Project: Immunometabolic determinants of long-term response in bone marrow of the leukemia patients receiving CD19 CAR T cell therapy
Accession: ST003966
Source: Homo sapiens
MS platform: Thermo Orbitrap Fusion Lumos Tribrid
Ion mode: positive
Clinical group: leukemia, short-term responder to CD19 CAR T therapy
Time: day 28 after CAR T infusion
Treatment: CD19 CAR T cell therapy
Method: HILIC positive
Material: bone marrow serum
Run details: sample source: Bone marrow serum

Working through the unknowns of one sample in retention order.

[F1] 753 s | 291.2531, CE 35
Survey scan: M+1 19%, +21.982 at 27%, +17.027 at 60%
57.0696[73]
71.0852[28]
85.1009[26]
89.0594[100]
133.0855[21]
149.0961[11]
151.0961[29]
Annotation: Likely 2-[2-(2-decoxyethoxy)ethoxy]ethanol, CCCCCCCCCCOCCOCCOCCO or a close isomer (C16H34O4, [M+H]+). (p = 0.73).
Peaks:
  57.0696 = C4H9+
  71.0852 = C5H11+
  85.1009 = C6H13+
  151.0961 = C6H15O4+ loss of C10H20
Candidates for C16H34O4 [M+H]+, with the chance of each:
  2-[2-(2-decoxyethoxy)ethoxy]ethanol, CCCCCCCCCCOCCOCCOCCO (73%)
  none of these (27%)

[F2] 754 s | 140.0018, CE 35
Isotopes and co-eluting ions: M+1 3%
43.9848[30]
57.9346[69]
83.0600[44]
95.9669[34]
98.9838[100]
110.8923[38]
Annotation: Likely inorganic or metal-containing ion. (p = 0.65)

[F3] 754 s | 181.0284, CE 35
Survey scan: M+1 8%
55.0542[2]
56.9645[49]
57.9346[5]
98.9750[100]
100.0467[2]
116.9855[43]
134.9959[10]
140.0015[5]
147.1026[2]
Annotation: Likely inorganic or metal-containing ion. (p = 0.80)

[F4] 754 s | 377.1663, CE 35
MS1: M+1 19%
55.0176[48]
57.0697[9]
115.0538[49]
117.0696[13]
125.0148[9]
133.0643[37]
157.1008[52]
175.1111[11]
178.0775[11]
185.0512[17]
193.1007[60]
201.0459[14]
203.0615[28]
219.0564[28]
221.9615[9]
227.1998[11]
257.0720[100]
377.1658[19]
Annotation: Ion formula probably C24H26O2P+.

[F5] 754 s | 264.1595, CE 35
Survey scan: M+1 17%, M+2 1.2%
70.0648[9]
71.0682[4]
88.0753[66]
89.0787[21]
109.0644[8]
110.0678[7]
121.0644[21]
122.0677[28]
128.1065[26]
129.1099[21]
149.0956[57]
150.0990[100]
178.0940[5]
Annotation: C15H22NO3+; most likely C15H21NO3 as [M+H]+. No structure assigned. (p = 0.96).
Peaks:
  70.0648 = C4H8N+ loss of C11H14O3
  88.0753 = C4H10NO+ loss of C11H12O2
  109.0644 = C7H9O+ loss of C8H13NO2
  121.0644 = C8H9O+ loss of C7H13NO2
  128.1065 = C7H14NO+ loss of C8H8O2
  149.0956 = C10H13O+ loss of C5H9NO2
Candidates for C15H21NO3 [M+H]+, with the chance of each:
  1-(4-methoxyphenyl)-2-methyl-2-morpholin-4-ylpropan-1-one, COc1ccc(C(=O)C(C)(C)N2CCOCC2)cc1 (27%)
  1-(3-methoxyphenyl)-2-methyl-2-morpholin-4-ylpropan-1-one, COc1cccc(C(=O)C(C)(C)N2CCOCC2)c1 (5%)
  2-(4-methoxyphenyl)-2-methyl-1-morpholin-4-ylpropan-1-one, COc1ccc(C(C)(C)C(=O)N2CCOCC2)cc1 (4%)
  none of these (64%)

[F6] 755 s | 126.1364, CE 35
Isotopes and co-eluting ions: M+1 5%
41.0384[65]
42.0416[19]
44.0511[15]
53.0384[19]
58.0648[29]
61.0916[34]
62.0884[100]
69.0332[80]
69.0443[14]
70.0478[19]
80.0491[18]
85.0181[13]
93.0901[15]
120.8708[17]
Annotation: Not annotated.

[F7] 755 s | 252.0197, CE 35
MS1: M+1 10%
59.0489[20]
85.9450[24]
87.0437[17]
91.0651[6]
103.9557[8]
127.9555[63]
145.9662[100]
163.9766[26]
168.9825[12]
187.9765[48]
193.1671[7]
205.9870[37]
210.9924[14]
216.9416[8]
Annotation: Likely inorganic or metal-containing ion. (p = 0.80)

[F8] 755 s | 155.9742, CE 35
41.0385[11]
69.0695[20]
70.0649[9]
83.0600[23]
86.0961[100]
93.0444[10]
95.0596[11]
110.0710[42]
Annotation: No annotation.

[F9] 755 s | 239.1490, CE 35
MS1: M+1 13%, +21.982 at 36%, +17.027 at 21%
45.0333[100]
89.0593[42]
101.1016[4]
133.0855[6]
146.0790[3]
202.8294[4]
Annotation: Likely pentaethylene glycol, OCCOCCOCCOCCOCCO or a close isomer (C10H22O6, [M+H]+). (p = 0.80).
Peaks:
  45.0333 = C2H5O+ loss of C8H18O5
  89.0593 = C4H9O2+ loss of C6H14O4
  133.0855 = C6H13O3+ loss of C4H10O3
Candidates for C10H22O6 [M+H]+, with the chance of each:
  pentaethylene glycol, OCCOCCOCCOCCOCCO (49%)
  none of these (51%)

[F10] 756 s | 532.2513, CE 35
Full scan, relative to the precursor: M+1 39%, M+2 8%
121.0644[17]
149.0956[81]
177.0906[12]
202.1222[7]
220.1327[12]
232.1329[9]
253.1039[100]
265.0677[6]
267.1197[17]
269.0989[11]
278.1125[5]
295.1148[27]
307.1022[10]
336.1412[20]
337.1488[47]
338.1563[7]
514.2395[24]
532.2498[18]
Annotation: Ranked ion formulas (unconfirmed): C26H39NNaO9+ 0.83. The first would be C26H39NO9 as [M+Na]+. If C26H39NNaO9+: fragments: 514.2395 C26H37NNaO8+, 338.1563 C15H25NNaO6+, 337.1488 C14H25O9+, 336.1412 C15H23NNaO6+, 307.1022 C12H19O9+, 295.1148 C13H20NaO6+, 269.0989 C11H18NaO6+, 267.1197 C12H20NaO5+, 265.0677 C11H14NaO6+, 253.1039 C11H18NaO5+, 232.1329 C14H18NO2+, 220.1327 C13H18NO2+, 202.1222 C13H16NO+, 177.0906 C11H13O2+, 149.0956 C10H13O+, 121.0644 C8H9O+. Neutral losses: H2O to 514.2395.

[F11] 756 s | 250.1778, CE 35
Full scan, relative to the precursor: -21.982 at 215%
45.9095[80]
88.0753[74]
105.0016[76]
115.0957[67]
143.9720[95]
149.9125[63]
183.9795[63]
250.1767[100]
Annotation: The ion is C13H25NNaO2+. This ion alone may not settle the call. Some main peaks are unassigned, so the spectrum may be mixed.

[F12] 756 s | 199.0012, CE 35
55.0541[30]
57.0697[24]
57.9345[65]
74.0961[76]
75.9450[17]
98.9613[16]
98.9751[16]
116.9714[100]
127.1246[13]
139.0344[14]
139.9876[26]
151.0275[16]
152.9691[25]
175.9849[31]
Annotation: Likely inorganic or metal-containing ion. (p = 0.80)

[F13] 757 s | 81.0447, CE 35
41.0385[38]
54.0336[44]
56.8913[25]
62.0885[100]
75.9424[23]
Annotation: C4H5N2+; most likely C4H4N2 as [M+H]+. No structure assigned. Some main peaks are unassigned, so the spectrum may be mixed.

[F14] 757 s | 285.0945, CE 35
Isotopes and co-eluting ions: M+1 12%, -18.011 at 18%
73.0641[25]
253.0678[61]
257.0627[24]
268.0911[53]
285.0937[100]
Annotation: Ion formula probably C11H18NaO7+. (p = 0.68).
Peaks:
  73.0641 = C4H9O+
  253.0678 = C10H14NaO6+ loss of CH4O
  257.0627 = C9H14NaO7+ loss of C2H4
  285.0937 = C11H18NaO7+ (precursor)

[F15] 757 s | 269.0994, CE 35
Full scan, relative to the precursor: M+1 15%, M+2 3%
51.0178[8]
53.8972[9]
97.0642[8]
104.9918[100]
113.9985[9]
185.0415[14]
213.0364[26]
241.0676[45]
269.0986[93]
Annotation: Ion formula probably C17H17OS+. This spectrum alone may not be enough to confirm it.

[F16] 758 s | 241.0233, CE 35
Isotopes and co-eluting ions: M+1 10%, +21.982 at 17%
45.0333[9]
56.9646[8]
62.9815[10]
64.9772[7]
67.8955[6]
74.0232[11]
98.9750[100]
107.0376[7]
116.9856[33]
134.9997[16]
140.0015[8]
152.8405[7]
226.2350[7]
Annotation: Low-mass fragments fit 74.0232 C2H4NO2+, 45.0333 C2H5O+.

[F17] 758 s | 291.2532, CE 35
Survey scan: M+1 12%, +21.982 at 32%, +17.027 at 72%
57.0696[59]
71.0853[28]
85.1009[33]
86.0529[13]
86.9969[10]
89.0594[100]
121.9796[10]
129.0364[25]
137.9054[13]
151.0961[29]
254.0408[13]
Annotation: Likely 2-[2-(2-decoxyethoxy)ethoxy]ethanol, CCCCCCCCCCOCCOCCOCCO or a close isomer (C16H34O4, [M+H]+). Likely class: Organooxygen compounds. (p = 0.71).
Peaks:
  57.0696 = C4H9+
  71.0853 = C5H11+
  85.1009 = C6H13+
  151.0961 = C6H15O4+ loss of C10H20
Candidates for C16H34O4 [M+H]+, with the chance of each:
  2-[2-(2-decoxyethoxy)ethoxy]ethanol, CCCCCCCCCCOCCOCCOCCO (71%)
  2-[2-[2-(8-methylnonoxy)ethoxy]ethoxy]ethanol, CC(C)CCCCCCCOCCOCCOCCO (3%)
  none of these (26%)

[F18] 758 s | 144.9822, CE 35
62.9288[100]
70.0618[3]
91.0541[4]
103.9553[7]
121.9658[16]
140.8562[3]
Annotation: Likely inorganic or metal-containing ion. (p = 0.80)

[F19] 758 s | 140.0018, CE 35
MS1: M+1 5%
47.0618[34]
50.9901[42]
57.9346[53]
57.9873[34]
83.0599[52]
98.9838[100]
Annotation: Likely inorganic or metal-containing ion. A better scan would help confirm this. (p = 0.78)

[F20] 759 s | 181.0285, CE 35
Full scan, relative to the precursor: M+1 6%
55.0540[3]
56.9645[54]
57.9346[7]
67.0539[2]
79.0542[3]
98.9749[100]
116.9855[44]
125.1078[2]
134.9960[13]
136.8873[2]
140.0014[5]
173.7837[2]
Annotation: Likely inorganic or metal-containing ion. (p = 0.80)

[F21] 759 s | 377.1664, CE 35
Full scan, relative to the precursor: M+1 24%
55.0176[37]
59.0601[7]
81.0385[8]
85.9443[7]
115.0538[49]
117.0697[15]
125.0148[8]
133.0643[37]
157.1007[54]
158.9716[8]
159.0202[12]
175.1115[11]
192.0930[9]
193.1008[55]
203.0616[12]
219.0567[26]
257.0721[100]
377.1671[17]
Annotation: Ion formula probably C24H26O2P+.

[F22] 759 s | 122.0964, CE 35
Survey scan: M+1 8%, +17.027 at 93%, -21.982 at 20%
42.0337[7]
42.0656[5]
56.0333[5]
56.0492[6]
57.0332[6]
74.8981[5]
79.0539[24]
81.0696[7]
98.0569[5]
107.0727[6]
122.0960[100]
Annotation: C8H12N+; most likely C8H11N as [M+H]+. No structure assigned. (p = 0.70).
Peaks:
  42.0337 = C2H4N+ loss of C6H8
  56.0492 = C3H6N+ loss of C5H6
  79.0539 = C6H7+ loss of C2H5N
  81.0696 = C6H9+ loss of C2H3N
  107.0727 = C7H9N+•
  122.0960 = C8H12N+ (precursor)
Candidates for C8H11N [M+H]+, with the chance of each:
  2,4,6-Trimethylpyridine, Cc1cc(C)nc(C)c1 (41%)
  2,6-Xylidine, Cc1cccc(C)c1N (7%)
  C=C1CCN2C=CCC12 (in silico) (3%)
  none of these (49%)

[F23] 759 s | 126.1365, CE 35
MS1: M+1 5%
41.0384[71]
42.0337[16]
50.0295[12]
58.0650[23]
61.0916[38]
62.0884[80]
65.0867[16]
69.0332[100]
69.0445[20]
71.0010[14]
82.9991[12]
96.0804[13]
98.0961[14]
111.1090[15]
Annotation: Not annotated.

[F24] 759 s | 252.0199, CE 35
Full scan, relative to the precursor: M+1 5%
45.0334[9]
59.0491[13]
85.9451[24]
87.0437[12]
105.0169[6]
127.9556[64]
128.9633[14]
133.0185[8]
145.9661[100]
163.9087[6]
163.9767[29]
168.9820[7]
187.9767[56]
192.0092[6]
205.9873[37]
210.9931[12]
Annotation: Likely inorganic or metal-containing ion. (p = 0.80)

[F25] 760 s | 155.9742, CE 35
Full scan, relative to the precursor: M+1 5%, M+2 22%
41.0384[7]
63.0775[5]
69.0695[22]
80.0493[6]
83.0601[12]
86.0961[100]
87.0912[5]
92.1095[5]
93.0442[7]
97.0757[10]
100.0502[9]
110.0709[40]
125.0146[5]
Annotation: Unknown.
